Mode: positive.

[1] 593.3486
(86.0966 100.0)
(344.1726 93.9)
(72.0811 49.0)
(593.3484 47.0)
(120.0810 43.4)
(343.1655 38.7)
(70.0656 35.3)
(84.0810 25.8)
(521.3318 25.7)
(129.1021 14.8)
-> Small ions: 120.0810 C8H10N+, 86.0966 C5H12N+, 84.0810 C5H10N+, 72.0811 C4H10N+, 70.0656 C4H8N+. Possible markers: 120.0810 (phenylalanine immonium), 86.0966 (leucine or isoleucine immonium), 84.0810 (lysine or pipecolate immonium). Observed at 4.4 min.

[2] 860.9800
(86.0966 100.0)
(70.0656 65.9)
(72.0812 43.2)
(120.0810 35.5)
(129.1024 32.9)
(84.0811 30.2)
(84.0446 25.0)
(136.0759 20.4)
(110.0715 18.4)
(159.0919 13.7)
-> Small ions: 136.0759 C8H10NO+, 120.0810 C8H10N+, 110.0715 C5H8N3+, 86.0966 C5H12N+, 84.0811 C5H10N+, 84.0446 C4H6NO+, 72.0812 C4H10N+, 70.0656 C4H8N+. Possible markers: 136.0759 (tyrosine immonium), 120.0810 (phenylalanine immonium), 110.0715 (histidine immonium). Observed at 4.4 min.

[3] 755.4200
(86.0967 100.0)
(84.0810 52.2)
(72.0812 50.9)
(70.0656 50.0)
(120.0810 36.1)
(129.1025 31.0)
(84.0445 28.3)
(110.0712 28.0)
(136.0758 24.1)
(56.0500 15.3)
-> Small ions: 136.0758 C8H10NO+, 120.0810 C8H10N+, 110.0712 C5H8N3+, 86.0967 C5H12N+, 84.0810 C5H10N+, 84.0445 C4H6NO+, 72.0812 C4H10N+, 70.0656 C4H8N+. Possible markers: 136.0758 (tyrosine immonium), 120.0810 (phenylalanine immonium), 110.0712 (histidine immonium). Observed at 4.9 min.

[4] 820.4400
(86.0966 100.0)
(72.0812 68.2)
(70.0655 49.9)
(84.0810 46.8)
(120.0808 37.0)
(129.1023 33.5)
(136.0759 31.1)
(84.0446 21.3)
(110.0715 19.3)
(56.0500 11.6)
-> Small ions: 136.0759 C8H10NO+, 120.0808 C8H10N+, 110.0715 C5H8N3+, 86.0966 C5H12N+, 84.0810 C5H10N+, 84.0446 C4H6NO+, 72.0812 C4H10N+, 70.0655 C4H8N+. Possible markers: 136.0759 (tyrosine immonium), 120.0808 (phenylalanine immonium), 110.0715 (histidine immonium). Observed at 4.9 min.

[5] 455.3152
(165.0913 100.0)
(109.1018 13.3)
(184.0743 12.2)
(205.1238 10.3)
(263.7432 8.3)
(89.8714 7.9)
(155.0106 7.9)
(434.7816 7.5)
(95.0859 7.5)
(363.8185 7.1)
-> Ion formula probably C29H43O4+. This scan alone may not settle the call. Observed at 5.2 min.
Ranked candidates: 13'-carboxy-alpha-tocotrienol, CC(=CCCC(C)=CCCC1(C)CCc2c(C)c(O)c(C)c(C)c2O1)CCC=C(C)C(=O)O as [M+H]+: 23% | COc1cc(C)c(OC)c(CC=C(C)CC(=O)CC2(C)CCCC2(C)C(=O)CCC(C)(C)O)c1 as [M+H-H2O]+: 8% | other: 69%

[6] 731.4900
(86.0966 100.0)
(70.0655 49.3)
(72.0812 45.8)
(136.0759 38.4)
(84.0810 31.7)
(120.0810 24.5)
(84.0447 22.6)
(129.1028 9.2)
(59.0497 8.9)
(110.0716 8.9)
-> Small ions: 136.0759 C8H10NO+, 120.0810 C8H10N+, 86.0966 C5H12N+, 84.0810 C5H10N+, 84.0447 C4H6NO+, 72.0812 C4H10N+, 70.0655 C4H8N+, 59.0497 C3H7O+. Possible markers: 136.0759 (tyrosine immonium), 120.0810 (phenylalanine immonium), 86.0966 (leucine or isoleucine immonium). Observed at 5.5 min.

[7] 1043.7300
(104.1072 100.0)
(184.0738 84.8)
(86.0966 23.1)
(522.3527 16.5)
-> Small ions: 104.1072 C5H14NO+, 86.0966 C5H12N+. Possible markers: 104.1072 (choline). Observed at 6.5 min.

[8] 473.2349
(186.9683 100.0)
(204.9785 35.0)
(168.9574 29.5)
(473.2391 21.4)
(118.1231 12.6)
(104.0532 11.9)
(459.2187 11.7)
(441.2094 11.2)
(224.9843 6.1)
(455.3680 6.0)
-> Mass differences fit CH4O to 441.2094. Small ions: 118.1231 C6H16NO+. Observed at 7.9 min.

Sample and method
Organism or sample type: Mus musculus
Instrument: Q Exactive
Study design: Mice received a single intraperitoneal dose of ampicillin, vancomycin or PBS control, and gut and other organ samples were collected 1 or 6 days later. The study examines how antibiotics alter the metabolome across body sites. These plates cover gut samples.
Preparation in this study: Tissue extracted with methanol-water (1:1), sulfadimethoxine internal standard; reverse phase C18 LC-MS/MS on Q Exactive, positive electrospray.
Material: colon
Method: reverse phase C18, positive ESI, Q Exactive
Extract: methanol-water (1:1)
Dataset: ABX 3D Mouse Plates 1-16
MassIVE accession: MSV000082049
